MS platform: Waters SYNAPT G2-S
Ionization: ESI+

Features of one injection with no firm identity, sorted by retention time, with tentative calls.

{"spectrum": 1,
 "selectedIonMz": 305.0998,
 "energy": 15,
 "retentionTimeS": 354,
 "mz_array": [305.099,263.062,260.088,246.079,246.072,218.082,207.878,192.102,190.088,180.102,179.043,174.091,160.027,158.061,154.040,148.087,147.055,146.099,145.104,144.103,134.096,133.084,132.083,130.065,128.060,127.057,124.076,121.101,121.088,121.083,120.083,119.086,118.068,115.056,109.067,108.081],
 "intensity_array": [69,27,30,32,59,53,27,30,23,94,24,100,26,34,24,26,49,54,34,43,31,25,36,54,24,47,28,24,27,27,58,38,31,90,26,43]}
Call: Low-mass fragments fit 134.096 C9H12N+, 130.065 C9H8N+, 121.101 C9H13+, 119.086 C9H11+, 108.081 C7H10N+. No formula scored well. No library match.

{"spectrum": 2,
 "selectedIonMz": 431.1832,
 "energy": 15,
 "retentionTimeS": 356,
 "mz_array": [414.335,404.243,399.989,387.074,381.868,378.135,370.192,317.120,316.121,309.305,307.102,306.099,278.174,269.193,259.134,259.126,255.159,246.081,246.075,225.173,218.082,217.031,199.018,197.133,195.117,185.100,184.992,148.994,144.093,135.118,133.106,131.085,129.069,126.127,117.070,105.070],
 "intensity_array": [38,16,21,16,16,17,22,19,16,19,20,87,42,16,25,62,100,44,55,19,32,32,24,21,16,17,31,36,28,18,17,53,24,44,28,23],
 "ann": ["","","","","","C22H20NO5+","","C21H17O3+","","","","C15H16NO6+","C16H24NO3+","C19H25O+","C16H19O3+","","C14H23O4+","","C13H12NO4+","","C12H12NO3+","","","C15H17+","C15H15+","","","","","C10H15+","","C10H11+","C10H9+","C8H16N+","C9H9+","C8H9+"]}
Call: Best ion formula, uncertain: C22H27N2O7+. A better scan would help confirm this.

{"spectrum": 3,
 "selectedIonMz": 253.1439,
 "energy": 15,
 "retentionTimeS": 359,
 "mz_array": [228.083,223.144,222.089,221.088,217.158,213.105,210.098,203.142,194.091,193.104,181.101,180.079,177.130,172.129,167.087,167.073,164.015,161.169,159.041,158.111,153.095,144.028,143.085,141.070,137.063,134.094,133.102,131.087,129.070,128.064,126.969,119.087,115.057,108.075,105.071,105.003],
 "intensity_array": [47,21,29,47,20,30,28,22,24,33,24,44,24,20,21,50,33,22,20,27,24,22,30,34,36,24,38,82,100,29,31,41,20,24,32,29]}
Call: Best ion formula, uncertain: C14H21O4+. Some main peaks are unassigned, so the spectrum may be mixed.

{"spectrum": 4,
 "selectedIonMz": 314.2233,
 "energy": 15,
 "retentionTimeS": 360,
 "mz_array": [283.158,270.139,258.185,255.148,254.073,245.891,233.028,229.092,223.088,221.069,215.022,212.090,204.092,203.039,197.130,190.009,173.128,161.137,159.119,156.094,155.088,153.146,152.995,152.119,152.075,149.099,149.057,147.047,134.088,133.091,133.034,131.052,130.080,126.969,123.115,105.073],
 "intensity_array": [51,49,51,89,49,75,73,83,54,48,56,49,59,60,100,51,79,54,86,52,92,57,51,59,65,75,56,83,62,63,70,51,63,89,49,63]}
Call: Best ion formula, uncertain: C17H30NO4+. The selected precursor is its M+2 isotope peak.

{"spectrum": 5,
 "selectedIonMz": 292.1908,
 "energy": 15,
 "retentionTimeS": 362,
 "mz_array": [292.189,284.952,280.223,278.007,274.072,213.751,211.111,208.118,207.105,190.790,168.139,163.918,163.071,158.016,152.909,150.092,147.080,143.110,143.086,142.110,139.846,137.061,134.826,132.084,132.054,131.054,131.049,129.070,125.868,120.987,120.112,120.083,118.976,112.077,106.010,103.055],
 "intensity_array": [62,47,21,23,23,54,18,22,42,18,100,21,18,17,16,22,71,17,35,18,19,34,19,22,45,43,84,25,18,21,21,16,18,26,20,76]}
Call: Best ion formula, uncertain: C17H26NO3+. Some main peaks are unassigned, so the spectrum may be mixed.

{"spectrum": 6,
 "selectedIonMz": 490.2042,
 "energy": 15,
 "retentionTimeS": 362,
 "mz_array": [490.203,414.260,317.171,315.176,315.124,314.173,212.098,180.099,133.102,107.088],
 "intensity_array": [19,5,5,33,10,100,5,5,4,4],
 "ann": ["C23H33NNaO9+ precursor","","C17H26NaO4+","","C18H19O5+","C17H25NNaO3+","","C8H15NNaO2+","C10H13+",""]}
Call: Ion C23H33NNaO9+, likely [M+Na]+ of C23H33NO9; structure open. This ion alone may not settle the call.

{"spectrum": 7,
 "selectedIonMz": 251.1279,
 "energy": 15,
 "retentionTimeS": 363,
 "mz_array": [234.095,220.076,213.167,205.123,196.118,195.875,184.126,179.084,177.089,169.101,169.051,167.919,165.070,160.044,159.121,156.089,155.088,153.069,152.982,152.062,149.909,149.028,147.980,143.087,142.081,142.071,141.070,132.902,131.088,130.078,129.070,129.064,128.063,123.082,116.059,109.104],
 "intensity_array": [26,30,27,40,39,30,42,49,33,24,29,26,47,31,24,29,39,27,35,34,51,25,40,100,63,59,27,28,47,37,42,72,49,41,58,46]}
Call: Composition C14H19O4+; not identified further. Some main peaks are unassigned, so the spectrum may be mixed.

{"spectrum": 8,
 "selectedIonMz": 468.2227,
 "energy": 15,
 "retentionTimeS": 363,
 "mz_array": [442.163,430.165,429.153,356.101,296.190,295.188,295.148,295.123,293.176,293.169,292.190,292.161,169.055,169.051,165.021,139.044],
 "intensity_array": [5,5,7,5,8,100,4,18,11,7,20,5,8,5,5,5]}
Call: Best ion formula, uncertain: C23H34NO9+. A better scan would help confirm this.
